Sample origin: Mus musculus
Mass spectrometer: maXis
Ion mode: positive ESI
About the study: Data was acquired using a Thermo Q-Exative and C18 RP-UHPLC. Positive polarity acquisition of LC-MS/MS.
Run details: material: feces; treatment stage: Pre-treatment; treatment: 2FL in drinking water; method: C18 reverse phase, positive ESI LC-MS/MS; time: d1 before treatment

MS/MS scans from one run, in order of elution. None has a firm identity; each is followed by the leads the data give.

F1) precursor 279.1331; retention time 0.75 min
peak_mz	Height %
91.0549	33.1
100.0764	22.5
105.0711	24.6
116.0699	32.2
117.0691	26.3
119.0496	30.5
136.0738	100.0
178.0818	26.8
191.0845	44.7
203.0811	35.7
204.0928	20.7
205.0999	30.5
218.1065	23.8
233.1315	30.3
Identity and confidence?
Ion formula C14H19N2O4+; adduct and structure open. A better scan would help confirm this.

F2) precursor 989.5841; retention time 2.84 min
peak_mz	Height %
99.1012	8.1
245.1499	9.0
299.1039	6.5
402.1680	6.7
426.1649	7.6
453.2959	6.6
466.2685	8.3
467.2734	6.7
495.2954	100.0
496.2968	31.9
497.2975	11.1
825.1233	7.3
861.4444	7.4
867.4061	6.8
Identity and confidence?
Likely formula C28H38N4O4 ([2M+H]+, ion C56H77N8O8+). Another ion of the same compound would help confirm this. (p = 0.76)

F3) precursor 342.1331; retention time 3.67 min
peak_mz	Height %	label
107.0483	14.9	C7H7O+
131.0849	11.3	C10H11+
133.1030	15.4
164.0708	21.4	C9H10NO2+ loss of C10H10O3
167.0111	10.8
177.0555	16.6
181.0969	15.3
193.0528	16.9	C13H7NO+•
197.1260	10.9
205.0485	100.0	C11H9O4+ loss of C8H11NO
205.1030	16.3
206.0526	12.8
277.1550	18.3
323.1572	15.4
Which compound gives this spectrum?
Tentative composition C19H20NO5+. (p = 0.84)

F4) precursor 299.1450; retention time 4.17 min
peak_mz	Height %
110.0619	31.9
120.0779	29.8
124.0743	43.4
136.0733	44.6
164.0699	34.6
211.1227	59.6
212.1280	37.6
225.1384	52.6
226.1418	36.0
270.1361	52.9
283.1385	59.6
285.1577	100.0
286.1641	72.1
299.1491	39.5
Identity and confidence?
No confident formula. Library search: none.

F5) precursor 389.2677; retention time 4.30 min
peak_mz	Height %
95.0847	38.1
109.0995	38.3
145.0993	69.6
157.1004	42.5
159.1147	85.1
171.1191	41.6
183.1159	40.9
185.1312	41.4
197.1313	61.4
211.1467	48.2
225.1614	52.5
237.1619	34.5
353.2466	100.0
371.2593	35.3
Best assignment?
Ion formula C24H37O4+; adduct and structure open.

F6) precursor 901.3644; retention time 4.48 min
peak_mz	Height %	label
101.0783	2.2
107.0541	2.2
177.0562	2.3	C13H7N+•
228.0946	2.3	C7H15N3NaO4+
381.2218	3.3
413.2112	2.5
427.1883	2.1
447.1006	2.7
468.1759	2.3
548.6356	2.2
595.2134	2.8
865.3367	2.3
899.3460	4.2
901.3631	100.0	C48H54N4NaO12+ (precursor)
What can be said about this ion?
Tentative composition C48H54N4NaO12+. Another ion of the same compound would help confirm this. (p = 0.68)

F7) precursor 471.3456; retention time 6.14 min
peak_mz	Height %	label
133.1000	71.0	C10H13+
145.0994	80.5
147.1142	51.5
159.1157	57.5	C12H15+
161.1303	100.0
175.1500	56.6
187.1487	79.8	C14H19+
189.1630	59.3	C14H21+
199.1457	68.8
201.1628	58.4	C15H21+
255.2083	61.8
407.3321	62.3	C29H43O+ loss of CH2O2 + H2O
435.3227	80.7	C30H43O2+ loss of 2 H2O
453.3328	70.1	C30H45O3+ loss of H2O
What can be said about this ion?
Tentatively C=C(C)C1CCC2(C(=O)O)CCC3(C)C(CCC4C5(C)CCC(=O)C(C)(C)C5C(O)CC43C)C12 (C30H46O4, [M+H]+). Likely class: Prenol lipids. (p = 0.55).
Chance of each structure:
C=C(C)C1CCC2(C(=O)O)CCC3(C)C(CCC4C5(C)CCC(=O)C(C)(C)C5C(O)CC43C)C12 as [M+H]+: 0.55
Asiatic Acid, CC1CCC2(C(=O)O)CCC3(C)C(=CCC4C5(C)CC(O)C(O)C(C)(CO)C5CCC43C)C2C1C as [M+H-H2O]+: 0.10
none of these: 0.35

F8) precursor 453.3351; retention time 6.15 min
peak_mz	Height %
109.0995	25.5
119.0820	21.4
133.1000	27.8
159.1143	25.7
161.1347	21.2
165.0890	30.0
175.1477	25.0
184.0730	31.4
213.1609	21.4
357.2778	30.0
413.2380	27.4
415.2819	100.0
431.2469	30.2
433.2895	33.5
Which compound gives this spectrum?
No confident formula. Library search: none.

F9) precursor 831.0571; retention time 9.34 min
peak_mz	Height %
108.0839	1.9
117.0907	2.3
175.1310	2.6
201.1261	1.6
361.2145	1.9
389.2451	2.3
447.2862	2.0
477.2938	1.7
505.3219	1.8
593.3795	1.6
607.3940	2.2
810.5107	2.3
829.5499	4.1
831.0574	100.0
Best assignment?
No confident formula. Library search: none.

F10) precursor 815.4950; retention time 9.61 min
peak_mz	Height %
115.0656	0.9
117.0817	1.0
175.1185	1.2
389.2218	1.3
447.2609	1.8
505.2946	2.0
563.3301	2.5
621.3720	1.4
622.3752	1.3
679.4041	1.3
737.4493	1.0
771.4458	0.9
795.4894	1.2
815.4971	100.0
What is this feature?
Precursor loses HF to 795.4894, C6H6 to 737.4493. No confident formula. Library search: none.
